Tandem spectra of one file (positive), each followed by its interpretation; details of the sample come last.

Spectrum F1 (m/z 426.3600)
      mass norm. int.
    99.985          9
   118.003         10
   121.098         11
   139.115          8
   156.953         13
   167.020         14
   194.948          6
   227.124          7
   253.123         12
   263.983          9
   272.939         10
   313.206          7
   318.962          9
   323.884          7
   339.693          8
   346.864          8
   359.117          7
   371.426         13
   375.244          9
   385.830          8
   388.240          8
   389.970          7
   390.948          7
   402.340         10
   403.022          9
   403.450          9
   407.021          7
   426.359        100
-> Best ion formula, uncertain: C25H48NO4+. A better scan would help confirm this. Elutes at 478 s.

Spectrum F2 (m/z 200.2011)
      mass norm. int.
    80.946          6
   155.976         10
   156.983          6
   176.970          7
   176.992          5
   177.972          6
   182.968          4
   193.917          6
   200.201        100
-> Best ion formula, uncertain: C12H26NO+. Elutes at 489 s.

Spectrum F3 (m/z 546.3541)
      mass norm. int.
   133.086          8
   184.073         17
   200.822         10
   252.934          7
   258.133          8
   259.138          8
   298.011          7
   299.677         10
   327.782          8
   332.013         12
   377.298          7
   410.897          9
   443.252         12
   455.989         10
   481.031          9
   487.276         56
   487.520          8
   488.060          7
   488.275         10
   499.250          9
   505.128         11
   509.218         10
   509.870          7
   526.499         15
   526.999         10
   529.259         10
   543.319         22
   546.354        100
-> The ion is C26H54NNaO7P+. A better scan would help confirm this. Elutes at 493 s.

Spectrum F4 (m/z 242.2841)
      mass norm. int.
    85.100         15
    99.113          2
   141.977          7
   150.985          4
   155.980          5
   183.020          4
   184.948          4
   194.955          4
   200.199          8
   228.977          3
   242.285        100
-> The ion is C16H36N+. Elutes at 505 s.

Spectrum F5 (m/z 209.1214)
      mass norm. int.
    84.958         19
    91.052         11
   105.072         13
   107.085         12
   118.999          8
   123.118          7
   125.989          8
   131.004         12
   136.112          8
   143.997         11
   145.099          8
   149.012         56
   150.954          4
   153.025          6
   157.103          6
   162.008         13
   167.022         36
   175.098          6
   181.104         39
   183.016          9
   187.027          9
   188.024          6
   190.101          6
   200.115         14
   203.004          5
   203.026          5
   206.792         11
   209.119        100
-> Formula: undetermined. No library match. Elutes at 528 s.

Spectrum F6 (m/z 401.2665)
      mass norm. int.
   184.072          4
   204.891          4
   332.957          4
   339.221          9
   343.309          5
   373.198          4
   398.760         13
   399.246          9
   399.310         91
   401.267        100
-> The ion is C23H38NaO4+. Another ion of the same compound would help confirm this. Elutes at 529 s.

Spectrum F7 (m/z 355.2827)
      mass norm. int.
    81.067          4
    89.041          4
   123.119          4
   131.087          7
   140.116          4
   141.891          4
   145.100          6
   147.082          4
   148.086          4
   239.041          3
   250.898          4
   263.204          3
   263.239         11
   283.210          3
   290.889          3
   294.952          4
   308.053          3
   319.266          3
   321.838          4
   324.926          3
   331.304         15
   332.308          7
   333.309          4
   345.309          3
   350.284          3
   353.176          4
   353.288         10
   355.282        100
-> The ion is C21H39O4+. A better scan would help confirm this. Elutes at 531 s.

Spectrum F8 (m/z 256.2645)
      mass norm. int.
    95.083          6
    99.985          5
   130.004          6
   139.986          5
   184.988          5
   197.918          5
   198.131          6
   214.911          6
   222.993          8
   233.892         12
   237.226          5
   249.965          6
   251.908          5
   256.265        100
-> Best ion formula, uncertain: C16H34NO+. A better scan would help confirm this. Elutes at 543 s.

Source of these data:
Organism: Mus musculus
MS platform: maXis
This injection: material: fetal intestine
Title: CalTech murine model autism study
Keywords: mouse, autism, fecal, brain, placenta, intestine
